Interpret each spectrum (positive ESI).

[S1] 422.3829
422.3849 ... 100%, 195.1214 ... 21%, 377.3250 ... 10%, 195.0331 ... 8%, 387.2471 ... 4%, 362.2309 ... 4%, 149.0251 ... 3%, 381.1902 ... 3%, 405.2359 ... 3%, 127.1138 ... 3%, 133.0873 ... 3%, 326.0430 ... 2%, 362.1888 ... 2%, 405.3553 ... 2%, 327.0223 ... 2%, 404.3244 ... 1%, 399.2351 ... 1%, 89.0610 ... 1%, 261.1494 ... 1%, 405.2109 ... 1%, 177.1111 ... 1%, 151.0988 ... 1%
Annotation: Best ion formula, uncertain: C23H52NO5+. A better scan would help confirm this. RT = 2.3 min

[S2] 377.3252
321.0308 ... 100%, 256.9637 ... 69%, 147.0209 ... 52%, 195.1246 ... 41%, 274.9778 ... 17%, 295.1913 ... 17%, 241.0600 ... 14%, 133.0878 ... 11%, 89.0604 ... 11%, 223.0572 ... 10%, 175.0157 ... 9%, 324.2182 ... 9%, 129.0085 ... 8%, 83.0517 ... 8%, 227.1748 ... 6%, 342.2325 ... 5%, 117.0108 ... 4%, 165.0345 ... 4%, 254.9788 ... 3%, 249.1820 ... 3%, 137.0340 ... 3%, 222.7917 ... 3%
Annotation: Best ion formula, uncertain: C21H45O5+. RT = 2.3 min

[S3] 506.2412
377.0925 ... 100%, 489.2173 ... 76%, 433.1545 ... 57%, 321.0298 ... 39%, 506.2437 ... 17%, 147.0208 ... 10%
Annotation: C23H42NO7P2+; most likely C23H38O7P2 as [M+NH4]+. No structure assigned. RT = 2.2 min.
Structure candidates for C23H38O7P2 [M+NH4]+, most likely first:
  CC(C)(C)c1cc(C(C)(C)C)c(OP2OCC3(CO2)COP(=O)(O)OC3)c(C(C)(C)C)c1 (in silico), p=0.18
  none of these, p=0.82
Peak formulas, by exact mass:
  506.2437 C23H42NO7P2+ precursor
  489.2173 C23H39O7P2+ (NH3 lost)
  433.1545 C19H31O7P2+ (C4H11N lost)
  377.0925 C15H23O7P2+
  321.0298 C11H15O7P2+
  147.0208 C5H8O3P+

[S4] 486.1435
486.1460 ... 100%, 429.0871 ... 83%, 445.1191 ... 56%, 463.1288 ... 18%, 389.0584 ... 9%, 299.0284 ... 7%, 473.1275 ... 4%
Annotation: Likely siloxane background ion. RT = 2.4 min

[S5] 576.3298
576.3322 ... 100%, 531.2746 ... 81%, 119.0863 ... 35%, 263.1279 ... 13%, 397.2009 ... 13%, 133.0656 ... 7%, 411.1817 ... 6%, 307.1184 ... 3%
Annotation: Losses from the precursor: C2H7N to 531.2746. Small ions: 119.0863 C9H11+. Tentative formulas, best first: C35H46NO6+ (93% of fragment height). RT = 2.2 min

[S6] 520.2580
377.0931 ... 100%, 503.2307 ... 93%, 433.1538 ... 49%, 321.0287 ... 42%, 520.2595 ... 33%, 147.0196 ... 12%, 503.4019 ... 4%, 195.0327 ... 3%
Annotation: No annotation. RT = 2.6 min

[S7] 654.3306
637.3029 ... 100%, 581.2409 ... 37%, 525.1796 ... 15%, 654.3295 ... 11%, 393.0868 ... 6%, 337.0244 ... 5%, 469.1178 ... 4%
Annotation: [M+NH4]+ of C33H50O8P2; best candidate, uncertain: CC(C)(C)c1ccc(OP2(=O)OCC3(CO2)COP(=O)(Oc2ccc(C(C)(C)C)cc2C(C)(C)C)OC3)c(C(C)(C)C)c1. RT = 2.7 min.
Structure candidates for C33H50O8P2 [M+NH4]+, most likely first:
  CC(C)(C)c1ccc(OP2(=O)OCC3(CO2)COP(=O)(Oc2ccc(C(C)(C)C)cc2C(C)(C)C)OC3)c(C(C)(C)C)c1, p=0.63
  none of these, p=0.37
Peak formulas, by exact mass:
  654.3295 C33H54NO8P2+ precursor
  637.3029 C33H51O8P2+ (NH3 lost)
  581.2409 C29H43O8P2+ (C4H11N lost)
  525.1796 C25H35O8P2+
  469.1178 C21H27O8P2+
  393.0868 C15H23O8P2+
  337.0244 C11H15O8P2+

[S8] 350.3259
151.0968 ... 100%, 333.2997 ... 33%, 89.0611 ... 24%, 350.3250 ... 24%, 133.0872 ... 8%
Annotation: Tentatively 2-[2-(2-tridecoxyethoxy)ethoxy]ethanol, CCCCCCCCCCCCCOCCOCCOCCO or a related isomer (C19H40O4, [M+NH4]+). Class: Organooxygen compounds. RT = 2.4 min.
Structure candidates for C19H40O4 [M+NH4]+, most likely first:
  2-[2-(2-tridecoxyethoxy)ethoxy]ethanol, CCCCCCCCCCCCCOCCOCCOCCO, p=0.51
  none of these, p=0.49
Peak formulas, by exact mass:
  350.3250 C19H44NO4+ precursor
  333.2997 C19H41O4+ (NH3 lost)
  151.0968 C6H15O4+

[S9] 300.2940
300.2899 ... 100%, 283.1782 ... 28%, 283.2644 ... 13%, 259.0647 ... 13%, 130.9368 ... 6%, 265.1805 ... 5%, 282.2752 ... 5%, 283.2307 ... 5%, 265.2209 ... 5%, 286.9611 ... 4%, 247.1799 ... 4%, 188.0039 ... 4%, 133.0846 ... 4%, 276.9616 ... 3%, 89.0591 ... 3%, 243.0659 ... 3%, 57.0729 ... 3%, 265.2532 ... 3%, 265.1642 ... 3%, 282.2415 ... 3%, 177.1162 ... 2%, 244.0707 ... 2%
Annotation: Small ions: 89.0591 C4H9O2+. RT = 2.6 min

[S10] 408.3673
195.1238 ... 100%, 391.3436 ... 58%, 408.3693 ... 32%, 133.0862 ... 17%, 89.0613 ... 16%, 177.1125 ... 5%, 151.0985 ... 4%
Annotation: Tentatively 2-[2-[2-(2-tetradecoxyethoxy)ethoxy]ethoxy]ethanol, CCCCCCCCCCCCCCOCCOCCOCCOCCO or a related isomer (C22H46O5, [M+NH4]+). Class: Organooxygen compounds. RT = 2.7 min.
Structure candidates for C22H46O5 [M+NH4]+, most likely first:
  2-[2-[2-(2-tetradecoxyethoxy)ethoxy]ethoxy]ethanol, CCCCCCCCCCCCCCOCCOCCOCCOCCO, p=0.51
  none of these, p=0.49
Peak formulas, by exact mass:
  408.3693 C22H50NO5+ precursor
  391.3436 C22H47O5+ (NH3 lost)
  195.1238 C8H19O5+

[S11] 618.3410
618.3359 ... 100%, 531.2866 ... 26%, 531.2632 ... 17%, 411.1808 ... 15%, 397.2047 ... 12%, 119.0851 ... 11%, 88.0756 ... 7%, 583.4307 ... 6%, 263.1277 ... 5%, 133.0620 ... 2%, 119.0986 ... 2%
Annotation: Small ions: 119.0851 C9H11+, 88.0756 C4H10NO+. RT = 2.3 min

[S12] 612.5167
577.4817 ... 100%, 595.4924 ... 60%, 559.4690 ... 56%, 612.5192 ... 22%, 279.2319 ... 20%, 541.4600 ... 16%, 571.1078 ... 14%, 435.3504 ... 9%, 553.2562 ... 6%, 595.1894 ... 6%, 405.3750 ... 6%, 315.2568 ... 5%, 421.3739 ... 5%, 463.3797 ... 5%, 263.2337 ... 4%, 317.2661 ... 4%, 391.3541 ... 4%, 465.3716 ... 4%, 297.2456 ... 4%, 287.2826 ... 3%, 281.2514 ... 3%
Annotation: C36H70NO6+; most likely C36H66O6 as [M+NH4]+. No structure assigned. RT = 2.2 min.
Peak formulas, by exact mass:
  612.5192 C36H70NO6+ precursor
  595.4924 C36H67O6+ (NH3 lost)
  577.4817 C36H65O5+ (H2O + NH3 lost)
  541.4600 C36H61O3+ (H9NO3 lost)
  405.3750 C27H49O2+
  279.2319 C18H31O2+

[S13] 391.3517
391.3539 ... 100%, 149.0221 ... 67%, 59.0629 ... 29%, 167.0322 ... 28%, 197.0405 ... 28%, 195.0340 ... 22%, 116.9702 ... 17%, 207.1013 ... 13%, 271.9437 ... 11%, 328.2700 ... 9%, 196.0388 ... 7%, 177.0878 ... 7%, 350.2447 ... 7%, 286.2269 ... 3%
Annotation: Best ion formula, uncertain: C21H47N2O4+. Another ion of the same compound would help confirm this. RT = 2.4 min

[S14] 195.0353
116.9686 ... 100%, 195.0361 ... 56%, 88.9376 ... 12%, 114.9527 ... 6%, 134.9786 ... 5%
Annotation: Likely inorganic or metal-containing ion. RT = 2.4 min

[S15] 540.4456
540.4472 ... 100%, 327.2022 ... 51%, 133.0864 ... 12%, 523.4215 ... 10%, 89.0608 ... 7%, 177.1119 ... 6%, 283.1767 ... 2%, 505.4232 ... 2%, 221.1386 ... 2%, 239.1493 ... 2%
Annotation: C28H62NO8+; most likely C28H58O8 as [M+NH4]+. No structure assigned. RT = 2.5 min.
Structure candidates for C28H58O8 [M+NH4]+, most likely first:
  CCCCCCCCCCCCCCOCCOCCOCCOCCOCCOCCOCCO, p=0.26
  CCCCCCCCCCCCC(C)OCCOCCOCCOCCOCCOCCOCCO (in silico), p=0.06
  none of these, p=0.68
Peak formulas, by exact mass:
  540.4472 C28H62NO8+ precursor
  523.4215 C28H59O8+ (NH3 lost)
  327.2022 C14H31O8+

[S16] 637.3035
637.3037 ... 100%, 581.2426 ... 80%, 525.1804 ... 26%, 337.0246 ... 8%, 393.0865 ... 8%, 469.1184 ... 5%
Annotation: Best ion formula, uncertain: C33H51O8P2+. Another ion of the same compound would help confirm this. RT = 2.7 min.
Peak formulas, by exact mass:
  637.3037 C33H51O8P2+ precursor
  581.2426 C29H43O8P2+ (C4H8 lost)
  525.1804 C25H35O8P2+
  469.1184 C21H27O8P2+
  393.0865 C15H23O8P2+

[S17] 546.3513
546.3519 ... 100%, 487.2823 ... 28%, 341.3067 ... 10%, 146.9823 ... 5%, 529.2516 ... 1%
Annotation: Likely the lipid LPC 18:0 (C26H54NO7P, [M+Na]+). RT = 2.4 min.
Peak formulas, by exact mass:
  546.3519 C26H54NNaO7P+ precursor
  487.2823 C23H45NaO7P+ (C3H9N lost)
  341.3067 C21H41O3+
  146.9823 C2H5NaO4P+

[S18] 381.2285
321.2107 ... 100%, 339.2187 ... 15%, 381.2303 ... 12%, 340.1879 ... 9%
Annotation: Losses from the precursor: C2H2O to 339.2187. Tentative formulas, best first: C22H29N4O2+ (67% of fragment height). RT = 2.5 min

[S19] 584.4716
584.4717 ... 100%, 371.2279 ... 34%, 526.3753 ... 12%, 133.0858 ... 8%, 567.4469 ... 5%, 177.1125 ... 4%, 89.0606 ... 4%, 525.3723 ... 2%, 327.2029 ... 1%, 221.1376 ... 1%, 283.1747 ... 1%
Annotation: Tentatively CCCCCCCCCCCCCCOCCOCCOCCOCCOCCOCCOCCOCCO or a related isomer (C30H62O9, [M+NH4]+). Class: Organooxygen compounds. RT = 2.5 min.
Structure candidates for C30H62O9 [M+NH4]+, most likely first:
  CCCCCCCCCCCCCCOCCOCCOCCOCCOCCOCCOCCOCCO, p=0.39
  CCCCCCCCCCCCC(C)OCCOCCOCCOCCOCCOCCOCCOCCO (in silico), p=0.05
  none of these, p=0.56
Peak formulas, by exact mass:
  584.4717 C30H66NO9+ precursor
  567.4469 C30H63O9+ (NH3 lost)
  371.2279 C16H35O9+
  327.2029 C14H31O8+
  177.1125 C8H17O4+
  133.0858 C6H13O3+
  89.0606 C4H9O2+

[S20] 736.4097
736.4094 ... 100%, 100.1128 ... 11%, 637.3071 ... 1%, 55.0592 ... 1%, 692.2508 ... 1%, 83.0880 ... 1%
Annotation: Small ions: 100.1128 C6H14N+. Tentative formulas, best first: C35H62NO15+ (61% of fragment height). RT = 2.8 min

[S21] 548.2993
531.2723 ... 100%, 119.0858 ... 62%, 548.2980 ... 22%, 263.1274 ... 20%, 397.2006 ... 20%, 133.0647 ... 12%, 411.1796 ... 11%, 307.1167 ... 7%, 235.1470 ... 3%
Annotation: C33H42NO6+; most likely C33H38O6 as [M+NH4]+. No structure assigned. RT = 2.3 min.
Peak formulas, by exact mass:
  548.2980 C33H42NO6+ precursor
  531.2723 C33H39O6+ (NH3 lost)
  411.1796 C24H27O6+
  397.2006 C24H29O5+
  307.1167 C16H19O6+
  263.1274 C15H19O4+
  133.0647 C9H9O+
  119.0858 C9H11+

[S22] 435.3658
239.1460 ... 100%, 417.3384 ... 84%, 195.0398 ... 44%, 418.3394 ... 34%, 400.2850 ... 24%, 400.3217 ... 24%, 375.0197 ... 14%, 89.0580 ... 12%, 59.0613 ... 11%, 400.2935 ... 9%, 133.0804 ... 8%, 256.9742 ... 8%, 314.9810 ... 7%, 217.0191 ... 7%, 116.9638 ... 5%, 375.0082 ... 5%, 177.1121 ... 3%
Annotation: Best ion formula, uncertain: C24H51O6+. A better scan would help confirm this. RT = 2.7 min

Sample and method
Species: Homo sapiens
Method: positive mode
Treatment: before aromatase inhibitor therapy
Time: baseline
Clinical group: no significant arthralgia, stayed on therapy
Material: serum
Data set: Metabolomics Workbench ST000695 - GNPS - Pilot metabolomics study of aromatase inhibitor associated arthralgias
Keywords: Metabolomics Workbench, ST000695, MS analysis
